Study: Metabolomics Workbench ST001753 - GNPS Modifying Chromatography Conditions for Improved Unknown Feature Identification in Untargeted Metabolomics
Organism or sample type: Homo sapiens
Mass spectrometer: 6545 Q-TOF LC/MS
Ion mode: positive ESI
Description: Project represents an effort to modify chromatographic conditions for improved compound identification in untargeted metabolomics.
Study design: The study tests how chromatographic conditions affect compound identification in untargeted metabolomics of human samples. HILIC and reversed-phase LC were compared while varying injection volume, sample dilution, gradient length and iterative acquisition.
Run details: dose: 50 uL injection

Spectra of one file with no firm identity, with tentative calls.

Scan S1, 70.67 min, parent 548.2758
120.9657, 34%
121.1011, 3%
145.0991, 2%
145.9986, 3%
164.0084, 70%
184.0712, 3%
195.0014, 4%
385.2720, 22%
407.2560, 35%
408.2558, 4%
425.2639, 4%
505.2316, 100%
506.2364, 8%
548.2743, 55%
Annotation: A weak lead: LPE 22:6, C27H44NO7P, [M+Na]+. (p = 0.66).
Peak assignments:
- m/z 548.2743 precursor
- m/z 505.2316 C25H39NaO7P+ (C2H5N lost)
- m/z 164.0084 C2H8NNaO4P+

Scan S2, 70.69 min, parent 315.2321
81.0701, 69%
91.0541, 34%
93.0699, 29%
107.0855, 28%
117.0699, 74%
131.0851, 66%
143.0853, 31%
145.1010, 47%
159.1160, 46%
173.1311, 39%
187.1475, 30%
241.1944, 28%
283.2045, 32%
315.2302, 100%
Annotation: A weak lead: FA 20:5;O methyl ester, C21H32O3, [M+H-H2O]+. (p = 0.84).
Peak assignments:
- m/z 315.2302 precursor
- m/z 283.2045 C20H27O+ (CH4O lost)
- m/z 241.1944 C18H25+ (C3H6O2 lost)
- m/z 187.1475 C14H19+
- m/z 159.1160 C12H15+
- m/z 145.1010 C11H13+
- m/z 143.0853 C11H11+
- m/z 131.0851 C10H11+
- m/z 117.0699 C9H9+
- m/z 107.0855 C8H11+
- m/z 93.0699 C7H9+
- m/z 91.0541 C7H7+
- m/z 81.0701 C6H9+

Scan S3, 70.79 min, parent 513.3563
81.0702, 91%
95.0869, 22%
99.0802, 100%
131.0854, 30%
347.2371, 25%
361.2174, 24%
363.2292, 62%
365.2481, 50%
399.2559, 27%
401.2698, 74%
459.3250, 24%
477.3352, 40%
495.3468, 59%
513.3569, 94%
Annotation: Mass differences fit 2 H2O to 477.3352, 3 H2O to 459.3250. Small ions: 131.0854 C10H11+, 99.0802 C6H11O+, 81.0702 C6H9+.

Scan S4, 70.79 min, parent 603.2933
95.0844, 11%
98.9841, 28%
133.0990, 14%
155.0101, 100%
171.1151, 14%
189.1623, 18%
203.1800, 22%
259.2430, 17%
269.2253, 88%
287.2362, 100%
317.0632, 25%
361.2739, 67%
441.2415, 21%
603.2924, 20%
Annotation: Ion formula probably C29H48O11P+. (p = 0.69).
Peak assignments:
- m/z 603.2924 precursor
- m/z 361.2739 C23H37O3+
- m/z 317.0632 C9H18O10P+
- m/z 287.2362 C20H31O+
- m/z 269.2253 C20H29+
- m/z 203.1800 C15H23+
- m/z 155.0101 C3H8O5P+
- m/z 98.9841 H4O4P+

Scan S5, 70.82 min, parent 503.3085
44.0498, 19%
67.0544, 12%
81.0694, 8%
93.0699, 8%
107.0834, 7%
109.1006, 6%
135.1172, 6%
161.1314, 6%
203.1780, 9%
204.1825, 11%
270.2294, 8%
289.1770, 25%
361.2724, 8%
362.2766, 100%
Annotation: Small ions: 135.1172 C10H15+, 109.1006 C8H13+, 93.0699 C7H9+, 81.0694 C6H9+, 67.0544 C5H7+, 44.0498 C2H6N+.

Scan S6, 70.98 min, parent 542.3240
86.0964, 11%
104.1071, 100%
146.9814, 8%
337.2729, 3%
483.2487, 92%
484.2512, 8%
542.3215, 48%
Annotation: Ion C26H50NNaO7P+, likely [M+Na]+ of C26H50NO7P; structure open. (p = 0.97).
Peak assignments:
- m/z 542.3215 precursor
- m/z 483.2487 C23H41NaO7P+ (C3H9N lost)
- m/z 146.9814 C2H5NaO4P+
- m/z 104.1071 C5H14NO+
- m/z 86.0964 C5H12N+

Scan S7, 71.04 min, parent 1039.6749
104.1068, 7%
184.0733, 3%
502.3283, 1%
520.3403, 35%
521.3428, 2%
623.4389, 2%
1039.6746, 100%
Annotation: Ion formula probably C52H101N2O14P2+.

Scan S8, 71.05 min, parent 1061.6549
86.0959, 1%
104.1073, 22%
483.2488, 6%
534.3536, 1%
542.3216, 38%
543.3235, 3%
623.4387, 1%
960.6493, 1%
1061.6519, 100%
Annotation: Ion formula probably C52H100N2NaO14P2+. A better scan would help confirm this.

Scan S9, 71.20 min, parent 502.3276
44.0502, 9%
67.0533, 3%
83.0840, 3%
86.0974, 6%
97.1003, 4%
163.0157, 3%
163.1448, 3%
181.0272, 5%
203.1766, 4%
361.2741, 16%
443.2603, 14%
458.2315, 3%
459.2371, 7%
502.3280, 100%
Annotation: Unassigned.

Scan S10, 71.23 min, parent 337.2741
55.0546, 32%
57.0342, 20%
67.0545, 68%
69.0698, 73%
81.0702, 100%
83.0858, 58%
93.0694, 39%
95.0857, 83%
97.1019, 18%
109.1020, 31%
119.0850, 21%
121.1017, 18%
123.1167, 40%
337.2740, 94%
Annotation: A weak lead: MG 18:2, C21H38O4, [M+H-H2O]+. (p = 0.70).
Peak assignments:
- m/z 337.2740 precursor
- m/z 123.1167 C9H15+
- m/z 121.1017 C9H13+
- m/z 119.0850 C9H11+
- m/z 109.1020 C8H13+
- m/z 97.1019 C7H13+
- m/z 95.0857 C7H11+
- m/z 93.0694 C7H9+
- m/z 83.0858 C6H11+
- m/z 81.0702 C6H9+
- m/z 69.0698 C5H9+
- m/z 67.0545 C5H7+
- m/z 57.0342 C3H5O+
- m/z 55.0546 C4H7+

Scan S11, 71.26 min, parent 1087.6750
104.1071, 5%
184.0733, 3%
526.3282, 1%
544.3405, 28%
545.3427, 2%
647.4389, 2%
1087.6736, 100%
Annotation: Composition C56H101N2O14P2+; not identified further.

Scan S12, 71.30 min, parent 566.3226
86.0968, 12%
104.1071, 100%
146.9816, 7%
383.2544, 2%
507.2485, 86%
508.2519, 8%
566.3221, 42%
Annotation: Likely the lipid LPC 20:4 (C28H50NO7P, [M+Na]+). (p = 0.89).
Peak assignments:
- m/z 566.3221 precursor
- m/z 507.2485 C25H41NaO7P+ (C3H9N lost)
- m/z 146.9816 C2H5NaO4P+
- m/z 104.1071 C5H14NO+
- m/z 86.0968 C5H12N+

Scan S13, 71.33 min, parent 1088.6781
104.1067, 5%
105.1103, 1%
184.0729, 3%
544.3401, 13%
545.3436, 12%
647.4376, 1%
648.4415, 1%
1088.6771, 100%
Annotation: Composition C56H101N2O14P2+; not identified further. The selected precursor is its M+1 isotope peak.

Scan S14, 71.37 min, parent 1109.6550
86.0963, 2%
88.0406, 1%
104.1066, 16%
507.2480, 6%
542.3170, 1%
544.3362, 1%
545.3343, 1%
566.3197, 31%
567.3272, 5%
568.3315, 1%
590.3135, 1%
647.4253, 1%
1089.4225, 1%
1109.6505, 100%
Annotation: Ion formula probably C56H100N2NaO14P2+.

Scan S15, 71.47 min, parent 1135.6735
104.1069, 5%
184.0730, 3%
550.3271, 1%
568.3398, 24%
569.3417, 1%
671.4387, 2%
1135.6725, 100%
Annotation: Composition C60H101N2O14P2+; not identified further.

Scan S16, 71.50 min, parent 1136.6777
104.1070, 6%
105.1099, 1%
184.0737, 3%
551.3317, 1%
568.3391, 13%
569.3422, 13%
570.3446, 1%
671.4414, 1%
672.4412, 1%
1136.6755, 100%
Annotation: Ion formula probably C60H101N2O14P2+. The selected precursor is its M+1 isotope peak.

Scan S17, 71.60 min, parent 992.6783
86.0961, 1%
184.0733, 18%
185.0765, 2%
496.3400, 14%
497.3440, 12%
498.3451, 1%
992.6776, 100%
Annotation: Composition C48H101N2O14P2+; not identified further. The selected precursor is its M+1 isotope peak. (p = 0.91)

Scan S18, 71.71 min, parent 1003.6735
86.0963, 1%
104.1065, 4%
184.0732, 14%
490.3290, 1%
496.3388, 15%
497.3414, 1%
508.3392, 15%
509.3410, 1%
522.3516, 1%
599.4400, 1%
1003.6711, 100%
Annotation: Small ions: 104.1065 C5H14NO+, 86.0963 C5H12N+. Commonly read as 104.1065 (choline), though other structures fit.

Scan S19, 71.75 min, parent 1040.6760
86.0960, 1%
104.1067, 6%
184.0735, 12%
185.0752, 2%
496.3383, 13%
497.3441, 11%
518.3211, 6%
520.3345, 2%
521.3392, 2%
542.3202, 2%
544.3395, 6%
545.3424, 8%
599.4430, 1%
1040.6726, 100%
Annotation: Small ions: 104.1067 C5H14NO+, 86.0960 C5H12N+. Commonly read as 104.1067 (choline), though other structures fit.

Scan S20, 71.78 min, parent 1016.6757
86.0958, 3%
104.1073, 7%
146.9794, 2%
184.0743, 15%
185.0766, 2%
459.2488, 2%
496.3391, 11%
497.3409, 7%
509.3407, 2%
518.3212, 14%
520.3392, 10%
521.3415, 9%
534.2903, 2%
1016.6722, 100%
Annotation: Small ions: 104.1073 C5H14NO+, 86.0958 C5H12N+. Commonly read as 104.1073 (choline), though other structures fit.

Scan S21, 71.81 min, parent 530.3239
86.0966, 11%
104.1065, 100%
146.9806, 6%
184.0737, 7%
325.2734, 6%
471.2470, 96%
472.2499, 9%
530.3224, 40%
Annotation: A weak lead: LPC 17:1, C25H50NO7P, [M+Na]+. (p = 0.66).
Peak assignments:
- m/z 530.3224 precursor
- m/z 471.2470 C22H41NaO7P+ (C3H9N lost)
- m/z 325.2734 C20H37O3+
- m/z 146.9806 C2H5NaO4P+
- m/z 104.1065 C5H14NO+
- m/z 86.0966 C5H12N+

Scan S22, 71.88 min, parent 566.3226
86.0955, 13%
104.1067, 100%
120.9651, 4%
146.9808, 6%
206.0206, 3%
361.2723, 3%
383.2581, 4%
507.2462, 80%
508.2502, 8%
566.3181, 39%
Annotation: Likely the lipid LPC 20:4 (C28H50NO7P, [M+Na]+). (p = 0.88).
Peak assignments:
- m/z 566.3181 precursor
- m/z 507.2462 C25H41NaO7P+ (C3H9N lost)
- m/z 146.9808 C2H5NaO4P+
- m/z 104.1067 C5H14NO+
- m/z 86.0955 C5H12N+

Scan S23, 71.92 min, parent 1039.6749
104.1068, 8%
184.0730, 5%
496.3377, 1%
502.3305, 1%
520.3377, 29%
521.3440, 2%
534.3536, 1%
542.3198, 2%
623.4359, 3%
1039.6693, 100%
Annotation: Ion formula probably C52H101N2O14P2+.

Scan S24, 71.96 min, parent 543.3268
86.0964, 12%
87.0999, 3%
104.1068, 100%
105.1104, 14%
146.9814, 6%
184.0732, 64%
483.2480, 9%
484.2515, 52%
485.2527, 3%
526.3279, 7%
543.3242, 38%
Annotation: Mass differences fit C3H9N to 484.2515. Small ions: 104.1068 C5H14NO+, 86.0964 C5H12N+. Commonly read as 104.1068 (choline), though other structures fit.

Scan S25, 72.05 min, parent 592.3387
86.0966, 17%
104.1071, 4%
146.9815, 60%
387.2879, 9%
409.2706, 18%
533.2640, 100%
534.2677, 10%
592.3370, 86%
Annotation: Likely the lipid LPC 22:5 (C30H52NO7P, [M+Na]+). (p = 0.84).
Peak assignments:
- m/z 592.3370 precursor
- m/z 533.2640 C27H43NaO7P+ (C3H9N lost)
- m/z 146.9815 C2H5NaO4P+
- m/z 104.1071 C5H14NO+
- m/z 86.0966 C5H12N+

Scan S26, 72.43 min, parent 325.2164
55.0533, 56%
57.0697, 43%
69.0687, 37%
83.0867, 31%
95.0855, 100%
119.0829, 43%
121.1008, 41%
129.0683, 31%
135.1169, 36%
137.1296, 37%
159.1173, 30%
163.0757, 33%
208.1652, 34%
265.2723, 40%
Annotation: Small ions: 159.1173 C12H15+, 135.1169 C10H15+, 121.1008 C9H13+, 95.0855 C7H11+, 57.0697 C4H9+.

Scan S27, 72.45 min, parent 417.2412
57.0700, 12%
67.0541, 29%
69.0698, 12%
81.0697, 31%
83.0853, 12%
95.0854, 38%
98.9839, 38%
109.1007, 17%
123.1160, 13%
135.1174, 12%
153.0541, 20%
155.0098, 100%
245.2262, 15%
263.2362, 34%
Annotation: Ion formula probably C21H38O6P+. (p = 0.64).
Peak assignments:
- m/z 263.2362 C18H31O+
- m/z 245.2262 C18H29+
- m/z 155.0098 C3H8O5P+
- m/z 153.0541 C8H9O3+
- m/z 135.1174 C10H15+
- m/z 123.1160 C9H15+
- m/z 109.1007 C8H13+
- m/z 98.9839 H4O4P+
- m/z 95.0854 C7H11+
- m/z 83.0853 C6H11+
- m/z 81.0697 C6H9+
- m/z 69.0698 C5H9+
- m/z 67.0541 C5H7+
- m/z 57.0700 C4H9+
Candidates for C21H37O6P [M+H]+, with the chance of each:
- CPA(18:2(9Z,12Z)/0:0), CCCCCC=CCC=CCCCCCCCC(=O)OCC1COP(=O)(O)O1, p=43%
- none of these, p=57%

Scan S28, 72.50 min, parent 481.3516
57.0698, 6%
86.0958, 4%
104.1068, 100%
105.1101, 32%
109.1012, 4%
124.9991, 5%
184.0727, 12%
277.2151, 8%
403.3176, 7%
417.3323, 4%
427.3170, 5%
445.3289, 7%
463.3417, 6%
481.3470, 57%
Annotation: Small ions: 104.1068 C5H14NO+, 57.0698 C4H9+. Commonly read as 104.1068 (choline), though other structures fit.

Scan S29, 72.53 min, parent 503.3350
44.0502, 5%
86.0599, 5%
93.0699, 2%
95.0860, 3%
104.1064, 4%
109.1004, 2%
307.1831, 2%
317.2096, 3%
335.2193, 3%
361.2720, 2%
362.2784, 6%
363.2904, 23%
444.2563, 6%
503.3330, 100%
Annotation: Ion formula probably C28H48NaO6+. (p = 0.66).
Peak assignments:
- m/z 503.3330 precursor
- m/z 363.2904 C23H39O3+
- m/z 335.2193 C18H32NaO4+
- m/z 109.1004 C8H13+
- m/z 95.0860 C7H11+
- m/z 93.0699 C7H9+
Candidates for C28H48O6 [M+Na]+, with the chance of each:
- Brassinolide, CC(C)C(C)C(O)C(O)C(C)C1CCC2C3COC(=O)C4CC(O)C(O)CC4(C)C3CCC12C, p=38%
- none of these, p=62%
